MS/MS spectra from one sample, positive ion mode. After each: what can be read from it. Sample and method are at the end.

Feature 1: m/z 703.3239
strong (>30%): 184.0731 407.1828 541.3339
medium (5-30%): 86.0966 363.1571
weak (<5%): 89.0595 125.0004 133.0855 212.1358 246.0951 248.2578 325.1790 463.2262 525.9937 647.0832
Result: Fragments with one fitting formula: 86.0966 C5H12N+. Ranked ion formulas (unconfirmed): C36H51N2O10S+, score 0.08. Eluted at 5.1 min.

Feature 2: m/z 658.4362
strong (>30%): 75.0442 [C3H7O2+] 85.0284 [C4H5O2+] 93.0546 [C3H9O3+] 145.0494 [C6H9O4+] 317.3046 [C19H41O3+]
medium (5-30%): 85.1012 [C6H13+] 97.0283 [C5H5O2+] 109.0283 [C6H5O2+] 127.0388 [C6H7O3+]
weak (<5%): 81.0336 83.0856 87.0441 91.0389 97.1011 99.0440 99.1168 111.1168 163.0600 [C6H11O5+] 299.2935 325.1128 447.3465 [C28H47O4+] 448.3502
Result: Tentative composition C31H64NO13+. Eluted at 5.3 min.

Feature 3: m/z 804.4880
strong (>30%): 89.0597 105.0698 [C8H9+] 133.0858
medium (5-30%): 87.0440 [C4H7O2+] 121.0647 [C8H9O+] 131.0854 [C10H11+] 147.0802 [C10H11O+] 177.1122 225.1273 [C16H17O+] 269.1540 [C18H21O2+] 373.2156 [C26H29O2+]
weak (<5%): 79.0544 103.0544 117.0910 131.0704 [C6H11O3+] 149.0960 165.0914 175.0968 223.1118 251.1432 [C18H19O+] 313.1791 447.3471 683.3994
Result: Ion C44H70NO12+, likely [M+NH4]+ of C44H66O12; structure open. Estimated probability 0.72. Eluted at 5.4 min.

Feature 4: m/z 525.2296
strong (>30%): 89.0597 [C4H9O2+] 133.0858 [C6H13O3+]
medium (5-30%): 80.0545 85.1012 [C6H13+] 87.0441 [C4H7O2+] 90.0630 93.0698 [C7H9+] 121.0647 [C8H9O+] 131.0702 [C6H11O3+] 134.0890 147.0803 [C10H11O+] 155.0988 165.0908 [C10H13O2+] 177.1121 [C8H17O4+] 184.0731 [C9H12O4+•] 185.0768 221.1377 [C10H21O5+] 247.2054 [C17H27O+] 291.2312 303.1419 [C10H19N6O5+] 359.1317
weak (<5%): 86.1046 102.0674 122.0680 124.0805 135.0800 149.0961 166.0952 175.0969 199.1250 209.1167 248.2079 [C10H26N5O2+] 292.2346 331.1344 447.3473 525.2314 [C22H33N6O9+ precursor]
Result: Tentative composition C22H33N6O9+. The call may need more than this one scan. Estimated probability 0.54. Eluted at 5.4 min.

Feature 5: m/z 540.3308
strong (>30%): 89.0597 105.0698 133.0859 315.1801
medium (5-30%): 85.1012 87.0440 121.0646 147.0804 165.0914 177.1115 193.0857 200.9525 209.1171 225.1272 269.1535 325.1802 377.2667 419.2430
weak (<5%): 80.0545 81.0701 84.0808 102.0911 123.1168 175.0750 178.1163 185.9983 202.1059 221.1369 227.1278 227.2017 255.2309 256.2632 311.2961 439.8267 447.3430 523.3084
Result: Fragments with one fitting formula: 165.0914 C10H13O2+, 133.0859 C6H13O3+, 105.0698 C8H9+, 89.0597 C4H9O2+, 87.0440 C4H7O2+, 85.1012 C6H13+. Possible markers: 133.0859 (polyethylene glycol unit), 89.0597 (polyethylene glycol unit). Eluted at 5.5 min.

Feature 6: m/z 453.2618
strong (>30%): 385.1780 435.2524 [C28H35O4+ (H2O lost)]
medium (5-30%): 203.1064 [C13H15O2+] 231.1378 [C15H19O2+] 287.1640 [C18H23O3+ (C10H14O2 lost)] 305.1530 [C21H21O2+ (C7H16O3 lost)] 323.1633 [C21H23O3+ (C7H14O2 lost)] 323.2001 [C22H27O2+ (C6H10O3 lost)] 347.2003 [C24H27O2+ (C4H10O3 lost)] 351.1589 [C22H23O4+ (C6H14O lost)] 363.1953 [C24H27O3+ (C4H10O2 lost)] 365.2110 [C24H29O3+ (C4H8O2 lost)] 375.1945 [C25H27O3+ (C3H10O2 lost)] 389.2472 [C27H33O2+ (CH2O2 + H2O lost)] 393.2054 [C25H29O4+ (C3H8O lost)] 417.2419 [C28H33O3+ (2 H2O lost)]
weak (<5%): 175.1116 [C12H15O+] 177.0909 179.1064 217.1223 [C14H17O2+] 227.1437 [C16H19O+] 245.1534 [C16H21O2+] 251.1423 263.1061 [C18H15O2+ (C10H22O3 lost)] 269.1532 281.1168 281.1528 309.1836 321.1478 [C21H21O3+ (C7H16O2 lost)] 332.1766 333.1477 346.1925 364.2036 392.1971 407.2566 453.2623 [C28H37O5+ precursor]
Result: Composition C28H37O5+; not identified further. Estimated probability 0.99. Eluted at 5.5 min.

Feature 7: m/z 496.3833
strong (>30%): 75.0442 [C3H7O2+] 93.0546 [C3H9O3+] 317.3045 [C19H41O3+ (C6H13NO5 lost)]
medium (5-30%): 85.1012 [C6H13+] 89.0596 [C4H9O2+]
weak (<5%): 83.0855 85.0284 [C4H5O2+] 87.0439 97.0284 97.1009 99.1168 111.1165 113.1322 133.0857 [C6H13O3+] 145.0493 177.1122 299.2935 325.1771 447.3455 448.3481
Result: Tentative composition C25H54NO8+. The call may need more than this one scan. Estimated probability 0.65. Eluted at 5.6 min.

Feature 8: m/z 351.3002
strong (>30%): 115.0865 [C5H11N2O+] 305.2944 [C20H37N2+ (CH2O2 lost)] 333.2893 [C21H37N2O+ (H2O lost)] 351.3002 [C21H39N2O2+ precursor]
medium (5-30%): 81.0699 [C6H9+] 83.0855 [C6H11+] 89.0596 95.0856 [C7H11+] 97.1011 [C7H13+] 98.0598 [C5H8NO+] 121.1010 [C9H13+] 135.1168 [C10H15+] 236.2374 [C16H30N+ (C5H9NO2 lost)] 237.2212 [C16H29O+ (C5H10N2O lost)] 309.2899 [C19H37N2O+ (C2H2O lost)]
weak (<5%): 107.0854 111.1169 112.0866 123.1163 151.0954 219.2112 [C16H27+ (C5H12N2O2 lost)] 253.1408
Result: A weak lead: FA 16:1 amide of ornithine, C21H40N2O3, [M+H-H2O]+. Estimated probability 0.58. Eluted at 5.9 min.

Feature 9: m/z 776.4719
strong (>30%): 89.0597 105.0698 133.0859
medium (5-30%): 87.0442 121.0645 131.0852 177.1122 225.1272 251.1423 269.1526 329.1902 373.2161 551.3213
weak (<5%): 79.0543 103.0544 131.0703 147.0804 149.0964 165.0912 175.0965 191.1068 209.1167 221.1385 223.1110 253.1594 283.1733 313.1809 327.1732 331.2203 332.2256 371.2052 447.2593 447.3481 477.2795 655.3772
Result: Fragments with one fitting formula: 133.0859 C6H13O3+, 131.0852 C10H11+, 105.0698 C8H9+, 89.0597 C4H9O2+, 87.0442 C4H7O2+. Possible markers: 133.0859 (polyethylene glycol unit), 89.0597 (polyethylene glycol unit). Eluted at 6.0 min.

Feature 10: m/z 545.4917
strong (>30%): 81.0700 [C6H9+] 95.0854 [C7H11+] 183.1742 [C12H23O+] 527.4813 [C36H63O2+ (H2O lost)] 545.4929 [C36H65O3+ precursor]
medium (5-30%): 83.0856 [C6H11+] 93.0698 [C7H9+] 97.1011 [C7H13+] 105.0698 [C8H9+] 107.0853 [C8H11+] 109.1011 [C8H13+] 119.0855 [C9H11+] 121.1010 [C9H13+] 123.1167 [C9H15+] 131.0856 [C10H11+] 133.1009 [C10H13+] 135.1167 [C10H15+] 137.1318 [C10H17+] 145.1010 [C11H13+] 147.1168 [C11H15+] 149.1326 [C11H17+] 159.1168 [C12H15+] 161.1324 [C12H17+] 175.1475 [C13H19+] 189.1636 [C14H21+] 415.3559 [C28H47O2+ (C8H18O lost)] 429.3736 [C29H49O2+ (C7H16O lost)] 483.4951 509.4696 [C36H61O+ (2 H2O lost)]
weak (<5%): 79.0543 [C6H7+] 91.0542 [C7H7+] 111.1167 [C8H15+] 151.1479 163.1482 [C12H19+] 165.1638 [C12H21+] 481.4756 [C35H61+ (CH2O2 + H2O lost)]
Result: A weak lead: FA 36:3;O2, C36H66O4, [M+H-H2O]+. Estimated probability 0.66. Eluted at 7.2 min.

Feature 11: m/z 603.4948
strong (>30%): 585.4844 [C36H66NaO4+ (H2O lost)] 603.4957 [C36H68NaO5+ precursor]
medium (5-30%): 541.4966 [C35H66NaO2+ (CH2O3 lost)] 567.4744
weak (<5%): 81.0698 109.1011 121.1006 160.0132 177.1096 233.7449 283.1678 523.4855 549.4749
Result: Tentative composition C36H68NaO5+. Another ion of the same compound would help confirm this. Estimated probability 0.57. Eluted at 7.2 min.

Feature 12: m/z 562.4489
strong (>30%): 105.0005 [C3H5O2S+]
medium (5-30%): 85.1012 [C6H13+] 97.1012 [C7H13+] 111.1167 [C8H15+] 123.0108 [C3H7O3S+] 345.2096 531.4081 [C30H59O5S+ (CH5N lost)]
weak (<5%): 77.0058 83.0856 [C6H11+] 99.1166 273.1887 [C15H29O2S+] 291.1979 [C15H31O3S+] 447.3448
Result: Ion C31H64NO5S+, likely [M+NH4]+ of C31H60O5S; structure open. Likely class: Carboxylic acids and derivatives. Estimated probability 0.84. Eluted at 7.8 min.

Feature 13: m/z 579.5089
strong (>30%): 115.0865 [C5H11N2O+] 323.2689 [C19H35N2O2+]
medium (5-30%): 209.1898 [C14H25O+] 305.2581 [C19H33N2O+] 341.2797 [C19H37N2O3+]
weak (<5%): 81.0701 83.0856 95.0855 97.0760 97.1012 98.0599 109.1011 113.0709 121.1010 141.0657 157.0969 277.2634 281.2583 351.3000 369.3106 579.5080 [C35H67N2O4+ precursor]
Result: Tentative composition C35H67N2O4+. Likely class: Carboxylic acids and derivatives. Estimated probability 0.78. Eluted at 8.2 min.

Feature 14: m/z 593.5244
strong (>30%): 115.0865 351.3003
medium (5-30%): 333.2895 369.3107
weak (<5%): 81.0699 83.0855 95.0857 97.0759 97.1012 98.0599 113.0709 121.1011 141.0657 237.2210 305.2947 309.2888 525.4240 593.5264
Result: Ranked ion formulas (unconfirmed): C36H69N2O4+, score 0.88. Assuming C36H69N2O4+: assigned ions: 369.3107 C21H41N2O3+, 351.3003 C21H39N2O2+, 333.2895 C21H37N2O+, 237.2210 C16H29O+, 115.0865 C5H11N2O+. Eluted at 8.4 min.

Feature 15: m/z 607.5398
strong (>30%): 115.0866 [C5H11N2O+] 351.3006 [C21H39N2O2+]
medium (5-30%): 333.2891 [C21H37N2O+] 369.3112 [C21H41N2O3+]
weak (<5%): 83.0858 97.0761 97.1013 113.0710 135.1168 141.0659 [C6H9N2O2+] 157.0972 237.2214 [C16H29O+] 305.2947 309.2898 607.5427 [C37H71N2O4+ precursor]
Result: Ion C37H71N2O4+, likely [M+H]+ of C37H70N2O4; structure open. Likely class: Carboxylic acids and derivatives. Estimated probability 0.73. Eluted at 8.8 min.
Possible structures (probability): CCCCCCCCCCCCCCCC(=O)OC(CCCCCCCCCCCCC)CC(=O)NC1CCCNC1=O as [M+H]+ (in silico) (11%); CCCCCCCCCCCCCCCC(=O)OC(CCCCCCCCCCCCC)CC(=O)NC(CCCN)C(=O)O as [M+H-H2O]+ (4%); other (85%)

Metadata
Source: Homo sapiens
MS platform: Q Exactive
Study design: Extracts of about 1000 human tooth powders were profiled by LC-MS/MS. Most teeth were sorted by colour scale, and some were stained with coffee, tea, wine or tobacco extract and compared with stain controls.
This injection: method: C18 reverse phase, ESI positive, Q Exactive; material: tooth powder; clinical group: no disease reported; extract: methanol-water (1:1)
Project: phase2 1000 teeth
